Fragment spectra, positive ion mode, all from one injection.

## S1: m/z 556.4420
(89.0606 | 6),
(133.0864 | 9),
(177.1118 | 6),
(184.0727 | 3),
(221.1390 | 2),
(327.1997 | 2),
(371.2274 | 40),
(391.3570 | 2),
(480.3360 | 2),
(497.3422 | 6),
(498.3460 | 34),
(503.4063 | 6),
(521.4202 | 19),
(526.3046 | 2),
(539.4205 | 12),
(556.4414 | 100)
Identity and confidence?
[M+NH4]+ of C28H58O9; a weak lead is Octaethylene glycol monododecyl ether, CCCCCCCCCCCCOCCOCCOCCOCCOCCOCCOCCOCCO or something close to it. Retention 1.7 min.

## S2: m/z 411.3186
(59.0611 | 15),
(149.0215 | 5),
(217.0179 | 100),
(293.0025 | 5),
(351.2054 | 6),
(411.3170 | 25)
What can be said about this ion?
Tentative composition C23H43N2O4+. Another ion of the same compound would help confirm this. Retention 1.7 min.

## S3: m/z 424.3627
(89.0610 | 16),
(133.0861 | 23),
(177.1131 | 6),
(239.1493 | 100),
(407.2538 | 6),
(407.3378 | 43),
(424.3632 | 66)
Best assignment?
[M+NH4]+ of C22H46O6; probably Laureth-5, CCCCCCCCCCCCOCCOCCOCCOCCOCCO or a near isomer. Likely class: Organooxygen compounds. Retention 1.8 min.
Fragment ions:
  424.3632 C22H50NO6+ precursor
  407.3378 C22H47O6+
  239.1493 C10H23O6+
Chance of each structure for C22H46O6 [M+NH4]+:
  Laureth-5, CCCCCCCCCCCCOCCOCCOCCOCCOCCO: 78%
  CCCCCCCCCCC(C)OCCOCCOCCOCCOCCO: 4%
  other: 18%

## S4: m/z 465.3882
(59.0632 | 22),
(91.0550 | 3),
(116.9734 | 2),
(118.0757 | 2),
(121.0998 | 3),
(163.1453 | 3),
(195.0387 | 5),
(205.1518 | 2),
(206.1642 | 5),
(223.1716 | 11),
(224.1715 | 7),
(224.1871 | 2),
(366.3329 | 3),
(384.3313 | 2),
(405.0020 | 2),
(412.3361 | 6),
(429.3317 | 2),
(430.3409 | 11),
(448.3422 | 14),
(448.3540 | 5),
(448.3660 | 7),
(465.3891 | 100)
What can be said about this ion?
Tentative composition C24H53N2O6+. Another ion of the same compound would help confirm this. Retention 1.8 min.

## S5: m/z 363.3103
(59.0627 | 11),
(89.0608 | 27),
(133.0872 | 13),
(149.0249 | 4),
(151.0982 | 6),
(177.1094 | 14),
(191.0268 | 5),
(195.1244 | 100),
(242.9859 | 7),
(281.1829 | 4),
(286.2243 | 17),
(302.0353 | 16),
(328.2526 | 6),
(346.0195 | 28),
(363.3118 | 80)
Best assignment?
Composition C20H43O5+; not identified further. A better scan would help confirm this. Retention 1.8 min.

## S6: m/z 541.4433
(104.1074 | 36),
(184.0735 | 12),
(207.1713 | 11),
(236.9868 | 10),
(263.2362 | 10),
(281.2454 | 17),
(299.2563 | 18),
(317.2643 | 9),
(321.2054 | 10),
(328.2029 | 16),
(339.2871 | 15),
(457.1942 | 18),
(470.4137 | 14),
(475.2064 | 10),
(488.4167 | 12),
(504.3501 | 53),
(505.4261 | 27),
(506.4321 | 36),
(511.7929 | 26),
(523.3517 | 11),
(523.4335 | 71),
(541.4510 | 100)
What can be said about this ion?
Tentative composition C32H61O6+. A better scan would help confirm this. Retention 1.8 min.

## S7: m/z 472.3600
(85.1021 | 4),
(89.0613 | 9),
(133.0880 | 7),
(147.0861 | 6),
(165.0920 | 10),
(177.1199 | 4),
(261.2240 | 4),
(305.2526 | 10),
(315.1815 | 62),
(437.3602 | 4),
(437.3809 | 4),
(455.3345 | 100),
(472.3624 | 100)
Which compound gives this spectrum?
Tentative composition C26H50NO6+. A better scan would help confirm this. Retention 1.9 min.
Fragment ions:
  472.3624 C26H50NO6+ precursor
  455.3345 C26H47O6+
  315.1815 C16H27O6+
  165.0920 C10H13O2+
  85.1021 C6H13+

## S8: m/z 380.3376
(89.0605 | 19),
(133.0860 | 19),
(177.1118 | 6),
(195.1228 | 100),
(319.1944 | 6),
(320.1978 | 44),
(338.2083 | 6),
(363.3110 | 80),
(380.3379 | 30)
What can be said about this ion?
[M+NH4]+ of C20H42O5; probably 3,6,9,12-Tetraoxatetracosan-1-ol, CCCCCCCCCCCCOCCOCCOCCOCCO or a near isomer. Likely class: Organooxygen compounds. Retention 1.9 min.
Fragment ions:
  380.3379 C20H46NO5+ precursor
  363.3110 C20H43O5+
  195.1228 C8H19O5+
Chance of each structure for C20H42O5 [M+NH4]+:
  3,6,9,12-Tetraoxatetracosan-1-ol, CCCCCCCCCCCCOCCOCCOCCOCCO: 76%
  2-[2-[2-[2-(3-methylundecoxy)ethoxy]ethoxy]ethoxy]ethanol, CCCCCCCCC(C)CCOCCOCCOCCOCCO: 4%
  other: 20%

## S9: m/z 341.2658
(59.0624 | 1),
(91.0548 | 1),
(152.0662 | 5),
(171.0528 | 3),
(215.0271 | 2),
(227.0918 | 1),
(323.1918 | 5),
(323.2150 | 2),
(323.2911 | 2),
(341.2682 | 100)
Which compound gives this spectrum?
Tentative composition C18H38NaO4+. Another ion of the same compound would help confirm this. Retention 2.0 min.

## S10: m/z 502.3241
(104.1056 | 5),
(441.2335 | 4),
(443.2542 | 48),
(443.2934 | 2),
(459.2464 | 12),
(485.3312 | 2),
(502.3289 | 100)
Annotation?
Likely the lipid LPC O-16:1 (C24H50NO6P, [M+Na]+). Retention 2.0 min.
Fragment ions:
  502.3289 C24H50NNaO6P+ precursor
  443.2934 C24H44O5P+
  443.2542 C21H41NaO6P+

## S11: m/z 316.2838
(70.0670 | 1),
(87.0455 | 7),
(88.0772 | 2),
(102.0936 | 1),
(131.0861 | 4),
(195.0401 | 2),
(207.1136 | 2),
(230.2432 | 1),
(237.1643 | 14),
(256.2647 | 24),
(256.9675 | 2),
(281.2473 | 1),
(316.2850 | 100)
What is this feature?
Tentative composition C18H38NO3+. A better scan would help confirm this. Retention 2.1 min.
Fragment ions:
  316.2850 C18H38NO3+ precursor
  281.2473 C18H33O2+
  256.2647 C16H34NO+
  131.0861 C10H11+
Chance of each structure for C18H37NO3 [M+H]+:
  2-[dodecyl(2-hydroxyethyl)amino]ethyl acetate, CCCCCCCCCCCCN(CCO)CCOC(C)=O: 21%
  other: 79%

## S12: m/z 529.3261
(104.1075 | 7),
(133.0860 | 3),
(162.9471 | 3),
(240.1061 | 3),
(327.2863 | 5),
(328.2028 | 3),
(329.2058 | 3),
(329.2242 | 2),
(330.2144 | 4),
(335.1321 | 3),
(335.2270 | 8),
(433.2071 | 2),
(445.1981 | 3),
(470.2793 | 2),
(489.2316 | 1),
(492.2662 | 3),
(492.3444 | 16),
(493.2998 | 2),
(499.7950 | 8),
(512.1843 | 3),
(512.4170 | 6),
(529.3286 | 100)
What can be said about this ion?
Fragments with one fitting formula: 104.1075 C5H14NO+. Often a marker: 104.1075 (choline); isomers are possible. Formula: undetermined. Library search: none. Retention 2.1 min.

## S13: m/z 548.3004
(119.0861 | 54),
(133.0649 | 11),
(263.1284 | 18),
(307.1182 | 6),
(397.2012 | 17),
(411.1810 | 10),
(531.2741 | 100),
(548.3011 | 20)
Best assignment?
Likely formula C33H38O6 ([M+NH4]+, ion C33H42NO6+). Retention 2.2 min.
Fragment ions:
  548.3011 C33H42NO6+ precursor
  531.2741 C33H39O6+
  411.1810 C24H27O6+
  397.2012 C24H29O5+
  307.1182 C16H19O6+
  263.1284 C15H19O4+
  133.0649 C9H9O+
  119.0861 C9H11+

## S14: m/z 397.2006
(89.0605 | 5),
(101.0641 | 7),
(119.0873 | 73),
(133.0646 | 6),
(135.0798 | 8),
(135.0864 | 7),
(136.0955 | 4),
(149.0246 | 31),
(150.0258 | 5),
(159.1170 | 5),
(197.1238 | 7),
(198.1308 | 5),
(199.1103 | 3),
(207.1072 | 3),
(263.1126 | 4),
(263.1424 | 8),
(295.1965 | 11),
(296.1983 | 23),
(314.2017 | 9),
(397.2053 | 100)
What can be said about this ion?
Fragments with one fitting formula: 159.1170 C12H15+, 89.0605 C4H9O2+. Formula: undetermined. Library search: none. Retention 2.2 min.

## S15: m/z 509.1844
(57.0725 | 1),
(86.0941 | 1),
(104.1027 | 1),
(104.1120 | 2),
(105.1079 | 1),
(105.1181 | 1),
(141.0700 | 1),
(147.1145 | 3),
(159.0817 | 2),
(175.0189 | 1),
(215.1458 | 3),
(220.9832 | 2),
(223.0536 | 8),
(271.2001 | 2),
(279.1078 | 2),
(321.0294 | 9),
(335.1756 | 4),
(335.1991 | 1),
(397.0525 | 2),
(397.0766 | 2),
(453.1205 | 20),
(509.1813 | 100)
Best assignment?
Precursor loses C4H8 to 453.1205. Fragments with one fitting formula: 141.0700 C11H9+. Formula: undetermined. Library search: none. Retention 2.3 min.

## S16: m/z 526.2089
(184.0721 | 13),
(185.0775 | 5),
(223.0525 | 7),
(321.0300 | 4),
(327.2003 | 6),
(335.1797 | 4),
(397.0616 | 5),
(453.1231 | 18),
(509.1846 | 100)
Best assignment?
Precursor loses NH3 to 509.1846. Formula: undetermined. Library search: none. Retention 2.3 min.

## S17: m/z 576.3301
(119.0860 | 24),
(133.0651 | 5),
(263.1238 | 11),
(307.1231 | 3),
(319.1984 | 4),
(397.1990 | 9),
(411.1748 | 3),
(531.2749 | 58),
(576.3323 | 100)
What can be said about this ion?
Precursor loses C2H7N to 531.2749. Fragments with one fitting formula: 119.0860 C9H11+. Formula: undetermined. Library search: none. Retention 2.3 min.

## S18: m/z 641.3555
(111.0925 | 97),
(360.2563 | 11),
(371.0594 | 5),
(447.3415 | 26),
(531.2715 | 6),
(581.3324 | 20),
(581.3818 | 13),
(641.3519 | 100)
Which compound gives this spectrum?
Precursor loses C2H4O2 to 581.3324. Fragments with one fitting formula: 111.0925 C6H11N2+. Formula: undetermined. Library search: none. Retention 2.3 min.

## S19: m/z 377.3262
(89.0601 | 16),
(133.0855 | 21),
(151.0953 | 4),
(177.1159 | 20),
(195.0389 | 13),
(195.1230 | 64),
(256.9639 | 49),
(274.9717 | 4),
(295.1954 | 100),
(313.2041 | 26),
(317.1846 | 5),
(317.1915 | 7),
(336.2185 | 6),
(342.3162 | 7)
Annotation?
Tentative composition C21H45O5+. A better scan would help confirm this. Retention 2.3 min.

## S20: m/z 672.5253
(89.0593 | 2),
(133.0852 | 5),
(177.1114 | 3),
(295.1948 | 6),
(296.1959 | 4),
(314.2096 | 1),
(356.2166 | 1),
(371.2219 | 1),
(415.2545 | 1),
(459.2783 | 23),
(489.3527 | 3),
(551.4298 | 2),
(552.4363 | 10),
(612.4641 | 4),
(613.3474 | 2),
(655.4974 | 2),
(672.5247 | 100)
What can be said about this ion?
Tentative composition C34H74NO11+. Likely class: Organooxygen compounds. Retention 2.3 min.
Fragment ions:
  672.5247 C34H74NO11+ precursor
  655.4974 C34H71O11+
  552.4363 C33H60O6+•
  459.2783 C20H43O11+
  415.2545 C18H39O10+
  295.1948 C20H25NO+•
  177.1114 C8H17O4+
  133.0852 C6H13O3+
  89.0593 C4H9O2+

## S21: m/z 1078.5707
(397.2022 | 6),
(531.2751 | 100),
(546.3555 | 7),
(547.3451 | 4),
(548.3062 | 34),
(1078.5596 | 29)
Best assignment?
Tentative composition C66H80NO12+. Another ion of the same compound would help confirm this. Some main peaks are unassigned, so the spectrum may be mixed. Retention 2.3 min.

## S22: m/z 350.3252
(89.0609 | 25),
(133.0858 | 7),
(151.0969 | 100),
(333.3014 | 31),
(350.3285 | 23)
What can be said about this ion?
[M+NH4]+ of C19H40O4; a weak lead is 2-[2-(2-tridecoxyethoxy)ethoxy]ethanol, CCCCCCCCCCCCCOCCOCCOCCO or something close to it. Likely class: Organooxygen compounds. Retention 2.3 min.
Fragment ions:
  350.3285 C19H44NO4+ precursor
  333.3014 C19H41O4+
  151.0969 C6H15O4+
Chance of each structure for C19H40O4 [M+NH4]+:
  2-[2-(2-tridecoxyethoxy)ethoxy]ethanol, CCCCCCCCCCCCCOCCOCCOCCO: 51%
  other: 49%

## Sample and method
Species: Homo sapiens
Sample metadata: material: fasted plasma; clinical group: healthy control; method: positive mode QTOF
Data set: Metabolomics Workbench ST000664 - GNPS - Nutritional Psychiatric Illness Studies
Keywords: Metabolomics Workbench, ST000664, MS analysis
